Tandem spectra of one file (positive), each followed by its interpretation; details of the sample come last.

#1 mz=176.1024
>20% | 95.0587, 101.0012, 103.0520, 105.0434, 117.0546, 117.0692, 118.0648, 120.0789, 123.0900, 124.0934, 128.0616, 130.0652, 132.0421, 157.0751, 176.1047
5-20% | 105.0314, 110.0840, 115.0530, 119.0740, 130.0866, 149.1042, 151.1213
No formula scored well. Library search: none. RT = 114 s

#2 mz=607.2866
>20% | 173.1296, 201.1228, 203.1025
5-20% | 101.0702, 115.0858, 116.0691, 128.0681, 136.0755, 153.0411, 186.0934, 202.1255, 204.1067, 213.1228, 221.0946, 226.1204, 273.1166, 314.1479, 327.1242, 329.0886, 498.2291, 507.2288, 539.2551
Low-mass fragments fit 116.0691 C5H10NO2+, 115.0858 C5H11N2O+, 101.0702 C4H9N2O+. No formula scored well. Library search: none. RT = 218 s

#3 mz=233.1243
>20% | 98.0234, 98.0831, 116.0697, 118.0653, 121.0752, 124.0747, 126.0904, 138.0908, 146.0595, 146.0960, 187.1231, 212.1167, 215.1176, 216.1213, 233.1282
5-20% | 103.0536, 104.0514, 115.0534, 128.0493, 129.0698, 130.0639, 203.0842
Candidate ion formulas, none certain: C13H17N2O2+ (score 0.71, explains 88%). The first would be C13H16N2O2 as [M+H]+. Assuming C13H17N2O2+: fragments: 215.1176 C13H15N2O+, 187.1231 C12H15N2+, 146.0960 C10H12N+, 146.0595 C9H8NO+, 138.0908 C8H12NO+, 130.0639 C9H8N+, 129.0698 C10H9+, 128.0493 C9H6N+, 126.0904 C7H12NO+, 124.0747 C7H10NO+, 121.0752 C7H9N2+, 118.0653 C8H8N+, 116.0697 C5H10NO2+, 115.0534 C9H7+, 103.0536 C8H7+, 98.0234 C4H4NO2+. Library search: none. RT = 128 s

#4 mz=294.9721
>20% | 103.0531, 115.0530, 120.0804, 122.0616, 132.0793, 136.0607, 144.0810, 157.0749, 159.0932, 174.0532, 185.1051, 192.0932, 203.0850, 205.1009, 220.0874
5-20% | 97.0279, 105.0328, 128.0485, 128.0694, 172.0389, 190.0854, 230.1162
No formula scored well. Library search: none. RT = 122 s

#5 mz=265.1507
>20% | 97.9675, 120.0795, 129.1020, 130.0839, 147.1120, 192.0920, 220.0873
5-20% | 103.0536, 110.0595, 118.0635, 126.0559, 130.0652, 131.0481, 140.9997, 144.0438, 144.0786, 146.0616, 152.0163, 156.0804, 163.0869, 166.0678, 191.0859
Low-mass fragments fit 126.0559 C6H8NO2+. No formula scored well. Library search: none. RT = 125 s

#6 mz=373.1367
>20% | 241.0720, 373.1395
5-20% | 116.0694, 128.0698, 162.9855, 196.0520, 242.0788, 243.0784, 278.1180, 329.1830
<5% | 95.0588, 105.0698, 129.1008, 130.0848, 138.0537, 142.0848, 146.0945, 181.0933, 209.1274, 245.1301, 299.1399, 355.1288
Precursor loses H2O to 355.1288, C2H2O3 to 299.1399. Candidate ion formulas, none certain: C19H21N2O6+ (score 0.86, explains 87%). The first would be C19H20N2O6 as [M+H]+. Assuming C19H21N2O6+: fragments: 355.1288 C19H19N2O5+, 299.1399 C17H19N2O3+, 278.1180 C18H16NO2+, 243.0784 C18H11O+, 242.0788 C14H12NO3+, 209.1274 C11H17N2O2+, 146.0945 C10H12N+, 142.0848 C7H12NO2+, 138.0537 C7H8NO2+, 130.0848 C6H12NO2+, 129.1008 C6H13N2O+, 128.0698 C6H10NO2+, 116.0694 C5H10NO2+, 105.0698 C8H9+, 95.0588 C5H7N2+. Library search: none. RT = 212 s

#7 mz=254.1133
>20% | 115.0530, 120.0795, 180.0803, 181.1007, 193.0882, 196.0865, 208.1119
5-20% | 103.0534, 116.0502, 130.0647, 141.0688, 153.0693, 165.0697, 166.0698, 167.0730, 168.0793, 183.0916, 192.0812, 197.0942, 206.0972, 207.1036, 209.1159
Likely formula C16H15NO2 ([M+H]+, ion C16H16NO2+). This scan alone may not settle the call. Estimated probability 0.85. RT = 136 s.
Peak assignments: 103.0534 C8H7+; 115.0530 C9H7+; 116.0502 C8H6N+; 120.0795 C8H10N+; 130.0647 C9H8N+; 141.0688 C11H9+; 153.0693 C12H9+; 165.0697 C13H9+ (C3H7NO2 lost); 168.0793 C12H10N+ (C4H6O2 lost); 180.0803 C13H10N+ (C3H6O2 lost); 181.1007 C14H13+ (C2H3NO2 lost); 192.0812 C14H10N+ (C2H6O2 lost); 197.0942 C14H13O+ (C2H3NO lost); 206.0972 C15H12N+ (CH4O2 lost); 208.1119 C15H14N+ (CH2O2 lost)

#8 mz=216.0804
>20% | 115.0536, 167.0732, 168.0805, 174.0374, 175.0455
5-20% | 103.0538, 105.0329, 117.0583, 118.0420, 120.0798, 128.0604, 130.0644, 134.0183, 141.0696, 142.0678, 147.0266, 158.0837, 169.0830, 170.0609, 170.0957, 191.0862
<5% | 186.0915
Candidate ion formulas, none certain: C13H14NS+ (score 0.48, explains 82%). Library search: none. RT = 217 s

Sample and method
Source: Photorhabdus or Xenorhabdus
MS platform: impact
Study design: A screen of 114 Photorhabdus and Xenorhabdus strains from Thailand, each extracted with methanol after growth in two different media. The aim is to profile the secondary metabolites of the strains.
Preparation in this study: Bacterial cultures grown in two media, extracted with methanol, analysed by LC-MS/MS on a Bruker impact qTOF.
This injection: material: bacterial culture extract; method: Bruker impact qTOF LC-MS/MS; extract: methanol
Data set: PhotoXeno Thai screen
